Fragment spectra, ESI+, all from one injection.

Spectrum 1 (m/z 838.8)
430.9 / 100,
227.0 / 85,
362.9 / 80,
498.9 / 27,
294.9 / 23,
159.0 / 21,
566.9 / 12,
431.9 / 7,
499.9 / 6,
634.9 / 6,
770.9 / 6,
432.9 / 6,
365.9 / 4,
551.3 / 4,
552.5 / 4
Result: Likely salt cluster ion: C12H12O24Na13+. Elutes at 11.3 min.

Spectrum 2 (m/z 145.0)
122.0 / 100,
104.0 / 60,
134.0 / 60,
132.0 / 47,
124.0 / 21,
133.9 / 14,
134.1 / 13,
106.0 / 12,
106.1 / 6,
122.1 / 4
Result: Reads as inorganic or metal-containing ion. Elutes at 11.4 min.

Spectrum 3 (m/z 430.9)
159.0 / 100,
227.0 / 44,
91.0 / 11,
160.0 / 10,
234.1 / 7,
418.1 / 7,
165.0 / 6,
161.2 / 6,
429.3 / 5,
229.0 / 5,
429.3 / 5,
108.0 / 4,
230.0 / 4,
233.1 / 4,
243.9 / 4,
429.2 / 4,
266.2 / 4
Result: Likely salt cluster ion: C6O6F9Na4+. Elutes at 11.4 min.

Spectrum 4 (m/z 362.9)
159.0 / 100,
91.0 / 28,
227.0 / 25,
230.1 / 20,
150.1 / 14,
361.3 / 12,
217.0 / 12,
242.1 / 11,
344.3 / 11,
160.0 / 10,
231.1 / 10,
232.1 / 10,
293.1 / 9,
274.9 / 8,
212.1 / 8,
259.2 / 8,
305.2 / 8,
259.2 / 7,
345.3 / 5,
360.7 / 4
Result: Reads as inorganic or metal-containing ion. A better scan would help confirm this. Elutes at 11.5 min.

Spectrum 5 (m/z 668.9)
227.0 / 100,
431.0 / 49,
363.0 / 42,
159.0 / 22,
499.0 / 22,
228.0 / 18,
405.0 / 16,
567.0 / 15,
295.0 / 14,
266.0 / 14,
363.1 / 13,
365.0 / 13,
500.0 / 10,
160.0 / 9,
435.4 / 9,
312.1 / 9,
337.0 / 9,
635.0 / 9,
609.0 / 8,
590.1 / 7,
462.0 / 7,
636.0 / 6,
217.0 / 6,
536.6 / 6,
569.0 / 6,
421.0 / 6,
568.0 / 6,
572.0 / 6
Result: Reads as inorganic or metal-containing ion. A better scan would help confirm this. Elutes at 11.7 min.

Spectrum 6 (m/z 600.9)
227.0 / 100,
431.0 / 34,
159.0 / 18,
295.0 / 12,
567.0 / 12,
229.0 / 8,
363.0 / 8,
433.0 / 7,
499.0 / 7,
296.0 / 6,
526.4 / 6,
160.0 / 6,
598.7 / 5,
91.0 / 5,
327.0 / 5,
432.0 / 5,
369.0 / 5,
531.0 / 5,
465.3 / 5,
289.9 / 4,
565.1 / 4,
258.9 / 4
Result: Reads as inorganic or metal-containing ion. A better scan would help confirm this. Elutes at 11.7 min.

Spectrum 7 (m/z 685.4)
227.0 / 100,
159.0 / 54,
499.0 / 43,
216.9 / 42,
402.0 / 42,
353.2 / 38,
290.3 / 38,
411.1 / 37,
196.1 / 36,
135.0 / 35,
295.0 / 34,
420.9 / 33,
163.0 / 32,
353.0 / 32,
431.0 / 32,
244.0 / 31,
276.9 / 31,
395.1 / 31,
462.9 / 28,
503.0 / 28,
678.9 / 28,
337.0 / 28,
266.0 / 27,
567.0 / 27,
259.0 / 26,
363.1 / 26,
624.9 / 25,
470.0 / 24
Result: Best ion formula, uncertain: C42H63NaO4P+. This ion alone may not settle the call. Elutes at 11.8 min.

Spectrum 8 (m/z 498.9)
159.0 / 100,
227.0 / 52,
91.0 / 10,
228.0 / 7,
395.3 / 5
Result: Reads as inorganic or metal-containing ion. Elutes at 11.9 min.

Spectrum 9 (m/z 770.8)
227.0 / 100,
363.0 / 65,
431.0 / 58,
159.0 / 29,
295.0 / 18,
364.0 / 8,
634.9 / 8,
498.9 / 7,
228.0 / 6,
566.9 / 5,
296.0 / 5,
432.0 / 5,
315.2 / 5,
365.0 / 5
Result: Likely salt cluster ion: C11H7O18F6Na10+. A better scan would help confirm this. Elutes at 11.9 min.

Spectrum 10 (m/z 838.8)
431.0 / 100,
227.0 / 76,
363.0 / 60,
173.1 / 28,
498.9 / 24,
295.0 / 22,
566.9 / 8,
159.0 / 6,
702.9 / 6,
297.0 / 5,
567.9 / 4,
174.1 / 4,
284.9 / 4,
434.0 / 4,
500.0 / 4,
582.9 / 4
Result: Likely salt cluster ion: C12H12O24Na13+. A better scan would help confirm this. Elutes at 11.9 min.

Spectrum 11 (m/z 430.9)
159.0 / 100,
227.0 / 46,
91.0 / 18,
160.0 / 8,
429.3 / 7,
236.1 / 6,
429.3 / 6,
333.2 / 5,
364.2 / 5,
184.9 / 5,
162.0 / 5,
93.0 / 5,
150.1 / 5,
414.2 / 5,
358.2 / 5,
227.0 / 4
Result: Reads as inorganic or metal-containing ion. Elutes at 12.0 min.

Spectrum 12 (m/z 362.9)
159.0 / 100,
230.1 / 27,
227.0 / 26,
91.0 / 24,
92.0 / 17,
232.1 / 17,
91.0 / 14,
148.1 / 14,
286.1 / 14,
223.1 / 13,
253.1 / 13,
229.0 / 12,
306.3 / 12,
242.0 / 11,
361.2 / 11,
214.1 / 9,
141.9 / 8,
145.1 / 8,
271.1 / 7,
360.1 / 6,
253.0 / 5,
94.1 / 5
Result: Reads as inorganic or metal-containing ion. A better scan would help confirm this. Elutes at 12.0 min.

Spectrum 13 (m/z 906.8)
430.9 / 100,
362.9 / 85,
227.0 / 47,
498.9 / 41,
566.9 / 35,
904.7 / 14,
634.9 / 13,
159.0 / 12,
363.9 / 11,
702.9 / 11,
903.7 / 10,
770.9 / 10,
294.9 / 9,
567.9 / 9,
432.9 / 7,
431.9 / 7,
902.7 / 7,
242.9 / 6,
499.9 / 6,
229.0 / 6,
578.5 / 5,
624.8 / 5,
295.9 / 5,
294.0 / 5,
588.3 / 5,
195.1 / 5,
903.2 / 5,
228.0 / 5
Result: Likely salt cluster ion: C13H13O26Na14+. Elutes at 12.0 min.

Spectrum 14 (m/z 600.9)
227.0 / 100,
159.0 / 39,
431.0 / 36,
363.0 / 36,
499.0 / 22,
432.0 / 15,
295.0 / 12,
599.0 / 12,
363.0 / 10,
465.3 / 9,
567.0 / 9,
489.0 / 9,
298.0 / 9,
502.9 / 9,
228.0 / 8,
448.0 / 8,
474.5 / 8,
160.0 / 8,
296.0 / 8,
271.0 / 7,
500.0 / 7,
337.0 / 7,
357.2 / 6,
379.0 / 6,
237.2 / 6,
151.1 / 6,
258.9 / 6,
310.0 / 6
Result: Reads as inorganic or metal-containing ion. A better scan would help confirm this. Elutes at 12.3 min.

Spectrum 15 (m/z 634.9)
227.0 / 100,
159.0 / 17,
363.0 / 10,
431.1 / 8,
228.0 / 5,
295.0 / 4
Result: Reads as inorganic or metal-containing ion. A better scan would help confirm this. Elutes at 12.4 min.

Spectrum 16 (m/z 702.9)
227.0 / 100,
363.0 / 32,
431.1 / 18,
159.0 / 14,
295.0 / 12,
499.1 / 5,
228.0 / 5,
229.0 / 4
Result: Likely salt cluster ion: C7H14O21P2Na9+. A better scan would help confirm this. Elutes at 12.5 min.

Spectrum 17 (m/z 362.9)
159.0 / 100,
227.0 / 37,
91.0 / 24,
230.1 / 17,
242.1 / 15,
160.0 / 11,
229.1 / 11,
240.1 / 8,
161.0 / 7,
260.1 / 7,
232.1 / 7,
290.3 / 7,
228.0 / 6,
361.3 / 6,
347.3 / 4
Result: Reads as inorganic or metal-containing ion. A better scan would help confirm this. Elutes at 12.6 min.

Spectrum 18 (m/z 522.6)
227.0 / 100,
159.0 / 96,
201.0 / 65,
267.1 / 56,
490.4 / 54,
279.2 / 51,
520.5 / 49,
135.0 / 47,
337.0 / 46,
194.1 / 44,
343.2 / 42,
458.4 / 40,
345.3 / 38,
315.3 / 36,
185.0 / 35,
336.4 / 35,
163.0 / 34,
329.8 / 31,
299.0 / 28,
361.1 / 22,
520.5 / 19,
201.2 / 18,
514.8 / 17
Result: Best ion formula, uncertain: C36H76N+. A better scan would help confirm this. Elutes at 12.6 min.

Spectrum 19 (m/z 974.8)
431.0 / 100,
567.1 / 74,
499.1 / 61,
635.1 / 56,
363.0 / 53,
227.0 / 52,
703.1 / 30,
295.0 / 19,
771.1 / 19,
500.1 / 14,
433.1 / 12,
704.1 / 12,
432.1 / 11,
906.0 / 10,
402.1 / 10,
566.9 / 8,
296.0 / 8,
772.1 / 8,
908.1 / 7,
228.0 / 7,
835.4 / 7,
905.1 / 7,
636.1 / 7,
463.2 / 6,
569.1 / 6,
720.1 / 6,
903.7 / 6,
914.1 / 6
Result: Likely salt cluster ion: C11H13N2O29Na13K+. A better scan would help confirm this. Elutes at 12.7 min.

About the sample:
Source given for the study: Scleractinia
Mass spectrometer: maXis
Preparation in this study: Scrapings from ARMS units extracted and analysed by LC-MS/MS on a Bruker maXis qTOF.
Run details: setting: coral reef with pH gradient, Papua New Guinea; material: ARMS unit scrapings; method: maXis qTOF LC-MS
Study: Papua New Guinea pH gradient ARMS
Tags: marine, coral, ARMS
